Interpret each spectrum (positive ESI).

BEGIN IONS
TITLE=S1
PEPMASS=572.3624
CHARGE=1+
89.059 9 C4H9O2+
133.085 9 C6H13O3+
229.142 100 C12H21O4+
230.145 14
273.168 17 C14H25O5+
317.194 12
361.220 4
END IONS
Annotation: Tentatively O=C(CCCCCCCCC(=O)OCCOCCOCCOCCO)OCCOCCOCCOCCO (C26H50O12, [M+NH4]+). It comes off at 6.4 min.
Candidates for C26H50O12 [M+NH4]+, with the chance of each: 66% O=C(CCCCCCCCC(=O)OCCOCCOCCOCCO)OCCOCCOCCOCCO; 34% other

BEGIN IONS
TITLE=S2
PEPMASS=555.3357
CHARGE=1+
58.891 10
87.879 12
114.910 10
133.085 11 C6H13O3+
194.015 11
203.124 11
229.142 100 C12H21O4+
245.014 11
292.360 11
377.180 10
438.794 12
446.431 10
454.256 12
495.021 11
END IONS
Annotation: Tentatively O=C(CCCCCCCCC(=O)OCCOCCOCCOCCO)OCCOCCOCCOCCO or a related isomer (C26H50O12, [M+H]+). A better scan would help confirm this. It comes off at 6.4 min.
Candidates for C26H50O12 [M+H]+, with the chance of each: 37% O=C(CCCCCCCCC(=O)OCCOCCOCCOCCO)OCCOCCOCCOCCO; 7% O=C(O)CCCCCCCCC(=O)OCCOCCOCCOCCOCCOCCOCCOCCO (in silico); 56% other

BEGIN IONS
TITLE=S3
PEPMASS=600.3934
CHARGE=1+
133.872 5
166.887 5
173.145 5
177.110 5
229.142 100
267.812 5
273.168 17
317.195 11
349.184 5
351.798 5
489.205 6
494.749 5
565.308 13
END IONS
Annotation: Candidate ion formulas, none certain: C28H58NO12+ (score 0.44, explains 47%). It comes off at 6.4 min.

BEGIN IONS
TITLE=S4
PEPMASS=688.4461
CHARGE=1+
87.044 5 C4H7O2+
89.059 33 C4H9O2+
133.085 35 C6H13O3+
177.111 5 C8H17O4+
184.072 9
213.111 4 C11H17O4+
229.142 100 C12H21O4+
255.156 9 C14H23O4+
256.163 4
269.137 6 C14H21O5+
269.174 5 C15H25O4+
273.167 27 C14H25O5+
301.162 17 C15H25O6+
317.193 14 C16H29O6+
END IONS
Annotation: Best ion formula, uncertain: C32H66NO14+. It comes off at 6.6 min.

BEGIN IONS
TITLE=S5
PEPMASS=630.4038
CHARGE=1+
89.059 13 C4H9O2+
133.085 13 C6H13O3+
199.131 100 C11H19O3+
201.111 5 C10H17O4+
215.126 60 C11H19O4+
289.164 3
END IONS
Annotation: Likely formula C29H56O13 ([M+NH4]+, ion C29H60NO13+). It comes off at 6.6 min.

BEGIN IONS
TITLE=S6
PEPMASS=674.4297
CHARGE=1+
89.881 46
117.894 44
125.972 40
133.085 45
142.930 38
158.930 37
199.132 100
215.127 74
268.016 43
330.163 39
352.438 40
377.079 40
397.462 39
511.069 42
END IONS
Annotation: Best ion formula, uncertain: C31H64NO14+. A better scan would help confirm this. It comes off at 6.7 min.

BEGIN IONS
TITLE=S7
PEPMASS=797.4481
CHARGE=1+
393.205 1 C16H34NaO9+
437.230 1 C27H33O5+
481.255 1
797.445 100 C36H70NaO17+ precursor
END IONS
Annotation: Likely formula C36H70O17 ([M+Na]+, ion C36H70NaO17+). Another ion of the same compound would help confirm this. It comes off at 6.7 min.

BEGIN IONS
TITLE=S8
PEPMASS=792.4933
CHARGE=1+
89.059 13 C4H9O2+
133.085 14 C6H13O3+
177.110 3
229.142 100 C12H21O4+
255.156 8 C14H23O4+
273.168 22 C14H25O5+
317.193 12 C16H29O6+
END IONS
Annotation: Likely formula C36H70O17 ([M+NH4]+, ion C36H74NO17+). It comes off at 6.7 min.

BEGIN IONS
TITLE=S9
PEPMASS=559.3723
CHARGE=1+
523.348 1
541.360 28 C32H49N2O5+
542.363 11
559.370 100 C32H51N2O6+ precursor
END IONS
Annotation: Best ion formula, uncertain: C32H51N2O6+. It comes off at 6.8 min.
Candidates for C32H50N2O6 [M+H]+, with the chance of each: 12% CC1CC(C)CC(C)C(O)C(C#N)=CC=CCC(C2CCCC2C(=O)N2CCOCC2)OC(=O)CC(O)C(C)C1; 4% CC1(C)CC(C(CC(=O)O)NC(=O)CON=C2C=C3CCC4C(CCC5(C)C4CCC5(C)O)C3(C)CC2)CCO1; 84% other

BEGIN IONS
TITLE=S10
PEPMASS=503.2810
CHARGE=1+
87.043 3 C4H7O2+
89.059 42 C4H9O2+
107.069 2 C4H11O3+
130.085 2
131.069 2
133.085 31 C6H13O3+
177.111 5 C8H17O4+
503.279 100 C23H44NaO10+ precursor
END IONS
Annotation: Likely formula C23H44O10 ([M+Na]+, ion C23H44NaO10+). Another ion of the same compound would help confirm this. It comes off at 6.8 min.

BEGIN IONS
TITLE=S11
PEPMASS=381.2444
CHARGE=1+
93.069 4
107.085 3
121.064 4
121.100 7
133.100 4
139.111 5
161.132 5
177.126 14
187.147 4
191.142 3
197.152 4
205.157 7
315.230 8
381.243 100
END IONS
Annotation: Candidate ion formulas, none certain: C22H37O3S+ (score 0.74, explains 100%). Under C22H37O3S+: main product ions: 315.230 C21H31O2+, 205.157 C14H21O+, 197.152 C12H21O2+, 191.142 C13H19O+, 187.147 C14H19+, 177.126 C12H17O+, 161.132 C12H17+, 139.111 C9H15O+, 133.100 C10H13+, 121.100 C9H13+, 121.064 C8H9O+, 107.085 C8H11+, 93.069 C7H9+. It comes off at 6.9 min.

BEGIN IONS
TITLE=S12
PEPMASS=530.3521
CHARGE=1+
89.059 7 C4H9O2+
133.085 7 C6H13O3+
143.106 100 C8H15O2+
530.351 15 C24H52NO11+ precursor
END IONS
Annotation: Tentatively CCCCCC(=O)OCCOCCOCCOCCOCCOCCOCCOCCOCCO (C24H48O11, [M+NH4]+). It comes off at 6.9 min.
Candidates for C24H48O11 [M+NH4]+, with the chance of each: 67% CCCCCC(=O)OCCOCCOCCOCCOCCOCCOCCOCCOCCO; 33% other

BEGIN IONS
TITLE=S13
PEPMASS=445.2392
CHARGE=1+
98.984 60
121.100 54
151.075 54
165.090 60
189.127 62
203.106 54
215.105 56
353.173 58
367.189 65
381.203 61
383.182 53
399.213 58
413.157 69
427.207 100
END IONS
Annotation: Best ion formula, uncertain: C20H38NaO9+. Another ion of the same compound would help confirm this. It comes off at 6.9 min.

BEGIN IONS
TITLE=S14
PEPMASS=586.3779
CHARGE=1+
72.023 4
89.059 11 C4H9O2+
133.085 10 C6H13O3+
141.969 4
199.965 4
243.158 100 C13H23O4+
275.109 8
287.185 17 C18H25NO2+•
324.858 4
331.212 8
374.848 4
376.241 4
424.895 4
516.246 4
END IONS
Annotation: Best ion formula, uncertain: C27H56NO12+. Another ion of the same compound would help confirm this. It comes off at 7.0 min.

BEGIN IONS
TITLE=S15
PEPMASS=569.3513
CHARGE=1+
89.059 11 C4H9O2+
133.085 8 C6H13O3+
243.157 100 C13H23O4+
287.183 13 C15H27O5+
331.209 7 C17H31O6+
END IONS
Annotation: Likely formula C27H52O12 ([M+H]+, ion C27H53O12+). It comes off at 7.0 min.
Candidates for C27H52O12 [M+H]+, with the chance of each: 14% O=C(O)CCCCCCCCCC(=O)OCCOCCOCCOCCOCCOCCOCCOCCO (in silico); 86% other

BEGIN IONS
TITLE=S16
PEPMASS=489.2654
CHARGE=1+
109.101 2 C8H13+
137.096 2 C9H13O+
151.075 2 C9H11O2+
159.080 2 C11H11O+
201.091 2
201.127 2 C14H17O+
207.101 2 C12H15O3+
251.126 5 C14H19O4+
299.167 2 C12H27O8+
453.216 2
457.182 2
471.192 2
471.238 3
489.261 100 C22H42NaO10+ precursor
END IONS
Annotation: Likely formula C22H42O10 ([M+Na]+, ion C22H42NaO10+). Another ion of the same compound would help confirm this. It comes off at 7.0 min.

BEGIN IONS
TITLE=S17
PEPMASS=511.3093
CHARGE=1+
62.985 4
109.988 4
112.149 4
114.053 4
125.152 4
152.020 4
161.940 4
192.837 4
214.142 4
222.258 4
229.142 100 C12H21O4+
277.343 4
346.334 4
390.245 4
END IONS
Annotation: Likely formula C24H46O11 ([M+H]+, ion C24H47O11+). A better scan would help confirm this. It comes off at 7.1 min.

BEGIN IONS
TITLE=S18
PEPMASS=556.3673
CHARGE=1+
89.059 6 C4H9O2+
133.086 7 C6H13O3+
184.072 10
213.147 22 C12H21O3+
215.126 9 C11H19O4+
229.142 100 C12H21O4+
230.146 8
259.150 6
281.098 6
299.106 5
303.177 3
367.132 6
385.143 4
453.168 3
END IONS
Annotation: The ion is C26H54NO11+. A better scan would help confirm this. It comes off at 7.1 min.

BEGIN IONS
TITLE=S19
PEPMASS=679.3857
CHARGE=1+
87.043 2 C4H7O2+
89.059 15 C4H9O2+
105.097 1
133.085 11 C6H13O3+
167.106 1 C10H15O2+
177.110 1 C8H17O4+
184.071 2 C9H12O4+•
186.112 3
187.115 1
305.154 1 C12H26NaO7+
349.182 2
362.088 1
592.126 1
679.384 100 C31H60NaO14+ precursor
END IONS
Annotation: Likely formula C31H60O14 ([M+Na]+, ion C31H60NaO14+). Another ion of the same compound would help confirm this. It comes off at 7.1 min.

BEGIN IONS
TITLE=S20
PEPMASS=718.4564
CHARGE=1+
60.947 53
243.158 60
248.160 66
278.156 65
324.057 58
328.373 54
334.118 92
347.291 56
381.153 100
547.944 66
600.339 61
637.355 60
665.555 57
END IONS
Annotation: Best ion formula, uncertain: C33H68NO15+. A better scan would help confirm this. It comes off at 7.1 min.

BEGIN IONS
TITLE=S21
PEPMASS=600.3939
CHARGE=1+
89.059 13 C4H9O2+
125.095 3
133.085 10 C6H13O3+
177.112 3
184.072 4
213.147 48 C12H21O3+
215.126 7 C11H19O4+
229.142 100 C12H21O4+
229.178 3
230.145 47
END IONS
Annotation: Likely formula C28H54O12 ([M+NH4]+, ion C28H58NO12+). It comes off at 7.2 min.

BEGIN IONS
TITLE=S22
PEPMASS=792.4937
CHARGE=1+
89.059 11 C4H9O2+
133.085 11 C6H13O3+
215.126 4
229.142 100 C12H21O4+
END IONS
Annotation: Likely formula C36H70O17 ([M+NH4]+, ion C36H74NO17+). It comes off at 7.4 min.
Candidates for C36H70O17 [M+NH4]+, with the chance of each: 13% COC(=O)CCCCCCCC(=O)OCCOCCOCCOCCOCCOCCOCCOCCOCCOCCOCCOCCOCCO (in silico); 3% O=C(O)CCCCCCCCC(=O)OCCOCCOCCOCCOCCOCCOCCOCCOCCOCCOCCOCCOCCO (in silico); 84% other

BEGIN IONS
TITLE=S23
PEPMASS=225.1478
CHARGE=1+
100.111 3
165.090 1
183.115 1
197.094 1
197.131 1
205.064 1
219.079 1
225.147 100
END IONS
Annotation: The ion is C13H21O3+. A better scan would help confirm this. It comes off at 7.5 min.

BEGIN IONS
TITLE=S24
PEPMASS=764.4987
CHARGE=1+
89.059 10 C4H9O2+
109.100 3
133.085 9 C6H13O3+
199.132 100 C11H19O3+
213.147 20 C12H21O3+
225.147 8 C13H21O3+
END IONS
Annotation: Best ion formula, uncertain: C35H74NO16+. A better scan would help confirm this. It comes off at 7.6 min.

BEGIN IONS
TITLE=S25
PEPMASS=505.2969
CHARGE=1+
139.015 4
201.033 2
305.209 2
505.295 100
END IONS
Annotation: Best ion formula, uncertain: C23H46NaO10+. Another ion of the same compound would help confirm this. It comes off at 7.6 min.

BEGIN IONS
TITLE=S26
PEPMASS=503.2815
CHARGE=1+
89.059 1 C4H9O2+
133.085 1 C6H13O3+
503.276 100 C23H44NaO10+ precursor
END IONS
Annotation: Best ion formula, uncertain: C23H44NaO10+. Another ion of the same compound would help confirm this. It comes off at 7.6 min.

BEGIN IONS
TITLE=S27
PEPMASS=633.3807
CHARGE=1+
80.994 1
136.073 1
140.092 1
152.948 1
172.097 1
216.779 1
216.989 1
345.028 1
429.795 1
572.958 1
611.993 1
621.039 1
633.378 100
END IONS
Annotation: The ion is C30H58NaO12+. Another ion of the same compound would help confirm this. It comes off at 7.6 min.

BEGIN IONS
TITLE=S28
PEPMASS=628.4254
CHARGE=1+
87.044 11 C4H7O2+
89.059 80 C4H9O2+
133.085 100 C6H13O3+
141.090 31 C8H13O2+
177.111 38 C8H17O4+
183.925 11
185.116 27 C10H17O3+
197.153 22 C12H21O2+
241.179 36
349.181 14
384.274 11
393.203 12
415.252 12 C18H39O10+
605.747 12
END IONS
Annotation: Likely formula C30H58O12 ([M+NH4]+, ion C30H62NO12+). It comes off at 7.6 min.

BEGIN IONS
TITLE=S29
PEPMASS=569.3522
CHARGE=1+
89.059 6 C4H9O2+
133.085 5 C6H13O3+
139.111 4
227.163 4
229.142 5 C12H21O4+
243.158 100 C13H23O4+
243.189 4
244.161 6
END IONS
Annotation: Best ion formula, uncertain: C27H53O12+. It comes off at 7.7 min.
Candidates for C27H52O12 [M+H]+, with the chance of each: 10% COC(=O)CCCCCCCCC(=O)OCCOCCOCCOCCOCCOCCOCCOCCO (in silico); 90% other

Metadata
Source given for the study: environmental samples
MS platform: LTQ Orbitrap Elite
Material: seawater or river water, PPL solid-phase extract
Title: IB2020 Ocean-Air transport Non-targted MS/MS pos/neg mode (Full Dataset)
